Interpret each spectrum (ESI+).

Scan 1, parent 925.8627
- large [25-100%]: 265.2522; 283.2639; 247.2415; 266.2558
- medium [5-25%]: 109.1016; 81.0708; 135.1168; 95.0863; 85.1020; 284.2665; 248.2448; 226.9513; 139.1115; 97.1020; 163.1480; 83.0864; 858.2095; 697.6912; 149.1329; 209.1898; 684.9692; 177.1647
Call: Fragments with one fitting formula: 109.1016 C8H13+, 97.1020 C7H13+, 95.0863 C7H11+, 85.1020 C6H13+, 81.0708 C6H9+. It comes off at 26.6 min.

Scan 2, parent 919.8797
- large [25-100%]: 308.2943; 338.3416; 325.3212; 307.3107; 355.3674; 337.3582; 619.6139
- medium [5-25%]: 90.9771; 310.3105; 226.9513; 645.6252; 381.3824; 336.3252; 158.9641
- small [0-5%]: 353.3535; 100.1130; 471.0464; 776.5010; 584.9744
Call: C58H115N2O5+; most likely C58H111NO5 as [M+NH4]+. No structure assigned. It comes off at 26.6 min.

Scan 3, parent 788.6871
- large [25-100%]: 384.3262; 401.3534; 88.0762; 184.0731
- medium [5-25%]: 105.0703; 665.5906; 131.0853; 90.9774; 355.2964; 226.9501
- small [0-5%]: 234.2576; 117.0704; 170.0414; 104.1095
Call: Fragments with one fitting formula: 105.0703 C8H9+, 88.0762 C4H10NO+. It comes off at 26.9 min.

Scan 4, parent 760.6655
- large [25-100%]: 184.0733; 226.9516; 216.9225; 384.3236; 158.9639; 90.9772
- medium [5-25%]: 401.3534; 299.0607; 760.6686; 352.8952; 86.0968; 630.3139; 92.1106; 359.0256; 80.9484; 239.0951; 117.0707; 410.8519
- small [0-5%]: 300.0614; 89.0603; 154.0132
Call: Fragments with one fitting formula: 117.0707 C9H9+, 86.0968 C5H12N+. It comes off at 27.1 min.

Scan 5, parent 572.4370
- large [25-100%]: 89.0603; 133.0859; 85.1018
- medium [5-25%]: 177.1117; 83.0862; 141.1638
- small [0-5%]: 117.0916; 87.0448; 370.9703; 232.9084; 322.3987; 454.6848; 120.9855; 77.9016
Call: Tentatively CCCCCCCCCCOCCOCCOCCOCCOCCOCCOCCOCCOCCO or a related isomer (C28H58O10, [M+NH4]+). Class: Organooxygen compounds. It comes off at 27.3 min.
Structure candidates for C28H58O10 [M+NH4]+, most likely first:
- 0.32 CCCCCCCCCCOCCOCCOCCOCCOCCOCCOCCOCCOCCO
- 0.04 CC(C)CCCCCCCOCCOCCOCCOCCOCCOCCOCCOCCOCCO
- 0.64 other

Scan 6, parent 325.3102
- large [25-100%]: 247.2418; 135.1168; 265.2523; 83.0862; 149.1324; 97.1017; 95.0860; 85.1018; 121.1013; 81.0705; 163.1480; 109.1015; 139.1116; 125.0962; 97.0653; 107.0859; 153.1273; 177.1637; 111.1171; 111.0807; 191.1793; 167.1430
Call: Fragments with one fitting formula: 121.1013 C9H13+, 97.1017 C7H13+, 95.0860 C7H11+, 85.1018 C6H13+, 83.0862 C6H11+. It comes off at 27.4 min.

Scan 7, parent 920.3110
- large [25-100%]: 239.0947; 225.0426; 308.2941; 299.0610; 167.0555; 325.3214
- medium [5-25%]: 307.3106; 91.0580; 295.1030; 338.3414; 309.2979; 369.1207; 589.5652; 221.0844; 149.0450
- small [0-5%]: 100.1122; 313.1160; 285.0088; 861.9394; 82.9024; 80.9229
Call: Reads as siloxane background ion. It comes off at 27.4 min.

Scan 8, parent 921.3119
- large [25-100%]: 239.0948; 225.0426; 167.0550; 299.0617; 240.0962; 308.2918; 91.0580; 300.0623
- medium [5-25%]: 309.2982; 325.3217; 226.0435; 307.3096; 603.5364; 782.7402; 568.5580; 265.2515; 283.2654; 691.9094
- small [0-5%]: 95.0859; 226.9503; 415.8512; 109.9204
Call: Reads as siloxane background ion. It comes off at 27.4 min.

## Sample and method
Sample origin: Homo sapiens
Instrument: Exactive (Thermo Scientific)
Sample metadata: material: hepatoma cells; treatment: palmitate; strain: HepG2; extract: chloroform/methanol
Project: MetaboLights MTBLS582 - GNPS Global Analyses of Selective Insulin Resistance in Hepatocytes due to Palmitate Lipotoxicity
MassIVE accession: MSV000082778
